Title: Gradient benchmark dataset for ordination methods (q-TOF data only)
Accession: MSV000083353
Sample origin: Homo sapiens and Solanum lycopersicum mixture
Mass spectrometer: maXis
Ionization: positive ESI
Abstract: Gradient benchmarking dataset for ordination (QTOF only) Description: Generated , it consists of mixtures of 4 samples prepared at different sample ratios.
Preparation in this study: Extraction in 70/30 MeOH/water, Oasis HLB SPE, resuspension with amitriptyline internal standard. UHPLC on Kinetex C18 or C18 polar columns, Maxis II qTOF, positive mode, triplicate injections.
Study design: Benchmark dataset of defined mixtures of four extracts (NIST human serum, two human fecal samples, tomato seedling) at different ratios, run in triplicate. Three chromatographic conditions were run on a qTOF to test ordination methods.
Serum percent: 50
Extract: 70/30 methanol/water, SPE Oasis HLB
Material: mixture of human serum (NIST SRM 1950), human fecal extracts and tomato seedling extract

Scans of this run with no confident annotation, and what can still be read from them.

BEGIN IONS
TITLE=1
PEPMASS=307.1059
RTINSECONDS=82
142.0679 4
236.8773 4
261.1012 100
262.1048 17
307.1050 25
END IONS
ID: Likely formula C18H14N2O3 ([M+H]+, ion C18H15N2O3+). This scan alone may not settle the call. Confidence 0.75.
Peaks:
  307.1050 = C18H15N2O3+ (precursor)
  261.1012 = C17H13N2O+

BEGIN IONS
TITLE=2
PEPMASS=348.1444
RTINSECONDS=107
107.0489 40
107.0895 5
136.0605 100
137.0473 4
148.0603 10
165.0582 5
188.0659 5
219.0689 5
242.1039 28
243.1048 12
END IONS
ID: Likely formula C19H17N5O2 ([M+H]+, ion C19H18N5O2+). Confidence 0.74.
Peaks:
  242.1039 = C14H14N2O2+•
  148.0603 = C6H6N5+
  136.0605 = C5H6N5+
  107.0489 = C7H7O+

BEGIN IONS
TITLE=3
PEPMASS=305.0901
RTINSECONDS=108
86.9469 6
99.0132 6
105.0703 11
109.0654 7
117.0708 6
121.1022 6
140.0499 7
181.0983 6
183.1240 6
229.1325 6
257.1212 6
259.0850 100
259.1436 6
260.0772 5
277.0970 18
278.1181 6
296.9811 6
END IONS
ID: Best ion formula, uncertain: C18H13N2O3+. Confidence 0.66.
Peaks:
  277.0970 = C17H13N2O2+
  259.0850 = C17H11N2O+

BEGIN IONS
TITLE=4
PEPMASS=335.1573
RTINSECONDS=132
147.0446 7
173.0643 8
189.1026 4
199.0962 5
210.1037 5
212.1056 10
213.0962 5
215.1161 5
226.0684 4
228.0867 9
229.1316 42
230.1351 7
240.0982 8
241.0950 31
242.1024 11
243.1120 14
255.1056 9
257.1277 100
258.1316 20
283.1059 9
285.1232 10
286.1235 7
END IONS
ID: Likely formula C17H22N2O5 ([M+H]+, ion C17H23N2O5+). Confidence 0.73.
Peaks:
  285.1232 = C16H17N2O3+
  283.1059 = C16H15N2O3+
  257.1277 = C15H17N2O2+
  243.1120 = C14H15N2O2+
  242.1024 = C11H16NO5+
  241.0950 = C14H13N2O2+
  229.1316 = C14H17N2O+
  228.0867 = C10H14NO5+
  215.1161 = C13H15N2O+
  212.1056 = C14H14NO+
  199.0962 = C10H15O4+

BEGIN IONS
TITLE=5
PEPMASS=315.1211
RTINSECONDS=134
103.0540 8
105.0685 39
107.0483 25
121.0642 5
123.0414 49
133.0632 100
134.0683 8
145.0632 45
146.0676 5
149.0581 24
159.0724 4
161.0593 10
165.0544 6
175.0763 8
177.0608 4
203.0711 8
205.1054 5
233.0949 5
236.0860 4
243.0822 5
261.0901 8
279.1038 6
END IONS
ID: Ion formula C18H19O5+; adduct and structure open. This scan alone may not settle the call. Much of the strong signal is not assigned to this ion.

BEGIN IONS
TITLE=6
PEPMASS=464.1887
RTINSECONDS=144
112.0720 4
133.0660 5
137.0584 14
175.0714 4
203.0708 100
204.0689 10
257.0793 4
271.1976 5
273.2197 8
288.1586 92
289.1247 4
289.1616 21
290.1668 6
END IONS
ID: Ion formula C23H30NO9+; adduct and structure open. This scan alone may not settle the call.

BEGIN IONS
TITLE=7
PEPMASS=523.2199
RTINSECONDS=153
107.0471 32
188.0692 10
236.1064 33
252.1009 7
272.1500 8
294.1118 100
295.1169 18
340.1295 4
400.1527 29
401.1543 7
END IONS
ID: Best ion formula, uncertain: C32H31N2O5+. Confidence 0.69.
Peaks:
  400.1527 = C25H22NO4+
  294.1118 = C18H16NO3+
  252.1009 = C16H14NO2+
  236.1064 = C16H14NO+
  188.0692 = C11H10NO2+

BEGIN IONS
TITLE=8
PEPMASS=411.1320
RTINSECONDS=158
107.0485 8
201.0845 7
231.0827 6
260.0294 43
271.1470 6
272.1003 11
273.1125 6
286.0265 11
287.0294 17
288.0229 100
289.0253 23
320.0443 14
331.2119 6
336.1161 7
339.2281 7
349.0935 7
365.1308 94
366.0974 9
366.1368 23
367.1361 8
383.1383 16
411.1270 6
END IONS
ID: Best ion formula, uncertain: C22H20FN2O5+.

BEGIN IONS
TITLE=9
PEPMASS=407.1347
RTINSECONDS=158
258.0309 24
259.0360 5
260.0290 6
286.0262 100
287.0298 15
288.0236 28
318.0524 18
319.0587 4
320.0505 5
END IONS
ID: Ion formula C20H24ClN2O5+; adduct and structure open. Much of the strong signal is not assigned to this ion.

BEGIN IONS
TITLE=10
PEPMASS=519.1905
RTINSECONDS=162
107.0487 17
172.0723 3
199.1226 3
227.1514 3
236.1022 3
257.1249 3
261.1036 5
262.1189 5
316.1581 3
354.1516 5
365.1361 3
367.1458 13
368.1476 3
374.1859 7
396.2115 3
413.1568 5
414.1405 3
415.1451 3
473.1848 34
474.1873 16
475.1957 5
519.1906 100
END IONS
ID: Mass differences fit CH2O2 to 473.1848. Small ions: 107.0487 C7H7O+. No confident formula. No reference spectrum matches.

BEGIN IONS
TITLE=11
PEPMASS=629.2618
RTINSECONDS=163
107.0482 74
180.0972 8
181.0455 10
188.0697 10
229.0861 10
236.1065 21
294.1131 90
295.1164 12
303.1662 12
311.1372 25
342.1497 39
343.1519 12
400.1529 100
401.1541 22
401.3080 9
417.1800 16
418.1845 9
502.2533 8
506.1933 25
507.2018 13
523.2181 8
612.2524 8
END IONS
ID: Best ion formula, uncertain: C39H37N2O6+. Confidence 0.70.
Peaks:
  523.2181 = C32H31N2O5+
  507.2018 = C32H29NO5+•
  506.1933 = C32H28NO5+
  502.2533 = C38H32N+
  417.1800 = C25H25N2O4+
  400.1529 = C25H22NO4+
  311.1372 = C18H19N2O3+
  294.1131 = C21H14N2+•
  236.1065 = C16H14NO+
  229.0861 = C14H13O3+
  188.0697 = C11H10NO2+
  181.0455 = C4H9N2O6+
  107.0482 = C7H7O+

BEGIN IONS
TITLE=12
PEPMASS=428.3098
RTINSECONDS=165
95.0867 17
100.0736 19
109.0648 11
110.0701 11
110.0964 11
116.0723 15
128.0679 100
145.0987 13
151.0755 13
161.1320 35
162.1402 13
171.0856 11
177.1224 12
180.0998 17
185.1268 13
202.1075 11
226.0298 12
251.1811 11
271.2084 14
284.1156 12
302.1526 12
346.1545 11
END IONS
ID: Small ions: 161.1320 C12H17+, 151.0755 C9H11O2+, 110.0964 C7H12N+, 110.0701 C5H8N3+, 109.0648 C7H9O+. No confident formula. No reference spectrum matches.

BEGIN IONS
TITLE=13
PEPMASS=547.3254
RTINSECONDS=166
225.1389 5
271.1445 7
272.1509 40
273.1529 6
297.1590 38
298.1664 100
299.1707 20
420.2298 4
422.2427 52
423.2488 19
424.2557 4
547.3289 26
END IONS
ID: Best ion formula, uncertain: C32H43N4O4+. This scan alone may not settle the call. Confidence 0.64.
Peaks:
  547.3289 = C32H43N4O4+ (precursor)
  424.2557 = C25H34N3O3+
  422.2427 = C25H32N3O3+
  420.2298 = C30H30NO+
  298.1664 = C18H22N2O2+•
  297.1590 = C18H21N2O2+
  272.1509 = C16H20N2O2+•

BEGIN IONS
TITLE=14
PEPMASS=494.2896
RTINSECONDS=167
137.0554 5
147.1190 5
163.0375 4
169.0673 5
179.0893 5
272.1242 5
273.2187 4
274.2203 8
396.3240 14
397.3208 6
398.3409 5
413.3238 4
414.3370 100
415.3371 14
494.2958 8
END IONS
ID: Likely formula C27H43NO5S ([M+H]+, ion C27H44NO5S+). Confidence 0.77.
Peaks:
  494.2958 = C27H44NO5S+ (precursor)
  414.3370 = C27H44NO2+
  398.3409 = C27H44NO+
  396.3240 = C27H42NO+
  273.2187 = C19H29O+
  169.0673 = C9H13OS+
  163.0375 = C9H7O3+
  147.1190 = C8H19S+

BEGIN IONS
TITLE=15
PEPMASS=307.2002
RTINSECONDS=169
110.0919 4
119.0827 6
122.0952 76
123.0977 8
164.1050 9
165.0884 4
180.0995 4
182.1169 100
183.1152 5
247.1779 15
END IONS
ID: Small ions: 122.0952 C8H12N+. Candidate ion formulas, none certain: C17H27N2O3+ (41% of fragment height). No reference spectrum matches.

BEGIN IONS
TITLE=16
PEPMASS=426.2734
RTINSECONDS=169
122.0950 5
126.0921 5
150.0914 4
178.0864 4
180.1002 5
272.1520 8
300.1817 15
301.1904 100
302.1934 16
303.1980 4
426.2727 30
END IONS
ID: Best ion formula, uncertain: C25H36N3O3+. Confidence 0.69.
Peaks:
  426.2727 = C25H36N3O3+ (precursor)
  301.1904 = C18H25N2O2+
  300.1817 = C18H24N2O2+•
  180.1002 = C10H14NO2+
  178.0864 = C10H12NO2+
  150.0914 = C9H12NO+
  122.0950 = C8H12N+

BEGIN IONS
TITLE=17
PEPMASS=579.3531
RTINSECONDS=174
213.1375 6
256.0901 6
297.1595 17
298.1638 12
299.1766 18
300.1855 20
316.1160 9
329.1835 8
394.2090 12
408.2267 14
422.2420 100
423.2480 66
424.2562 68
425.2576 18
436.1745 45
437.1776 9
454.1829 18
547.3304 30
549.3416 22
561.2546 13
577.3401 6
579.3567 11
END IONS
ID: Best ion formula, uncertain: C33H47N4O5+. Confidence 0.59.
Peaks:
  579.3567 = C33H47N4O5+ (precursor)
  549.3416 = C32H45N4O4+
  424.2562 = C25H34N3O3+
  423.2480 = C25H33N3O3+•
  422.2420 = C25H32N3O3+
  408.2267 = C24H30N3O3+
  394.2090 = C23H28N3O3+
  329.1835 = C19H25N2O3+
  316.1160 = C17H18NO5+
  300.1855 = C23H24+•
  299.1766 = C23H23+
  298.1638 = C15H24NO5+
  297.1595 = C18H21N2O2+
  213.1375 = C14H17N2+

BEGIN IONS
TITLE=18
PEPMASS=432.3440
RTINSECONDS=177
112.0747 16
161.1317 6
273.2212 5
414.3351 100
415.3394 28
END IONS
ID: [M+H]+ of C27H45NO3; a weak lead is CC1CNC2C(C)C3C(CC4C5CCC6CC(O)CCC6(C)C5CCC43C)OC2(O)C1 or something close to it. Confidence 0.51.
Candidates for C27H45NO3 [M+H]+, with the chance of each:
  19% CC1CNC2C(C)C3C(CC4C5CCC6CC(O)CCC6(C)C5CCC43C)OC2(O)C1
  6% CC1CNC2(CC1O)OC1CC3C4CCC5CC(O)CCC5(C)C4CCC3(C)C1C2C
  3% Peimine, CC1CCC2N(C1)CC1C3CC4C(CC(O)C5CC(O)CCC54C)C3CCC1C2(C)O
  72% none of these
Peaks:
  414.3351 = C27H44NO2+
  273.2212 = C19H29O+
  161.1317 = C12H17+
  112.0747 = C6H10NO+

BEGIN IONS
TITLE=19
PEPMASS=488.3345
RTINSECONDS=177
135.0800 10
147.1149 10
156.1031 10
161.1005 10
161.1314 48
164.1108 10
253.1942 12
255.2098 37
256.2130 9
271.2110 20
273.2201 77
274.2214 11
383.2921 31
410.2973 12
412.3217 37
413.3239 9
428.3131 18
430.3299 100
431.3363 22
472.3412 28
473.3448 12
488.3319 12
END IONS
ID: [M+H]+ of C29H45NO5; a weak lead is CC(=O)OC1CCC2(C)C(CCC3C2CCC2(C)C3CC3OC4(OCC(C)CC4=NO)C(C)C32)C1 or something close to it. Confidence 0.52.
Candidates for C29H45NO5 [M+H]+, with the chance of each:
  29% CC(=O)OC1CCC2(C)C(CCC3C2CCC2(C)C3CC3OC4(OCC(C)CC4=NO)C(C)C32)C1
  5% CC(=O)OC1CCC2(C)C(CCC3C2CCC2(C)C3CC3OC4(CC(C)CO4)C(=NO)C(C)C32)C1
  66% none of these
Peaks:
  488.3319 = C29H46NO5+ (precursor)
  431.3363 = C27H45NO3+•
  430.3299 = C27H44NO3+
  428.3131 = C27H42NO3+
  383.2921 = C26H39O2+
  273.2201 = C19H29O+
  255.2098 = C19H27+
  253.1942 = C19H25+
  161.1314 = C12H17+
  135.0800 = C9H11O+

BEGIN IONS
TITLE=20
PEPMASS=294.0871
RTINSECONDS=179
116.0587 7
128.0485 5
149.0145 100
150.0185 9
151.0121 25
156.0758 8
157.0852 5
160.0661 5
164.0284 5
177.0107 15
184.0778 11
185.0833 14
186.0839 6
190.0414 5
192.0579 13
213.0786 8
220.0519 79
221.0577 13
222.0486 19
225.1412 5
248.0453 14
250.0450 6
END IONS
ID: Mass differences fit C2H6O to 248.0453. Small ions: 156.0758 C6H10N3O2+. No confident formula. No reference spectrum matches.

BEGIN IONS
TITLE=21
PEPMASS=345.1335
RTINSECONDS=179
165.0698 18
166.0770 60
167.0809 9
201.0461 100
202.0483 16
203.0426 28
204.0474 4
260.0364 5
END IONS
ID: [M+H]+ of C19H21ClN2O2; a weak lead is De(carboxymethoxy) cetirizine acetic acid, O=C(O)CN1CCN(C(c2ccccc2)c2ccc(Cl)cc2)CC1 or something close to it. Likely class: Benzene and substituted derivatives. Confidence 0.53.
Candidates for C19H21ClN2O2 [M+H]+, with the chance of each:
  46% De(carboxymethoxy) cetirizine acetic acid, O=C(O)CN1CCN(C(c2ccccc2)c2ccc(Cl)cc2)CC1
  54% none of these
Peaks:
  201.0461 = C13H10Cl+
  166.0770 = C13H10+•
  165.0698 = C13H9+

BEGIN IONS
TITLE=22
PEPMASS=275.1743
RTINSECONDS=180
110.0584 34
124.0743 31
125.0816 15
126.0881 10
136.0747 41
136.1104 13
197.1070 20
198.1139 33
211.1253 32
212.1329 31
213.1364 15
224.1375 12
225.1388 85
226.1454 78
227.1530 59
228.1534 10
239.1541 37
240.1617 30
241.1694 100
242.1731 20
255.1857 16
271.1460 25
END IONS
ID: Likely calcium adduct ion: CaC13H28N2Na+. Confidence 0.65.
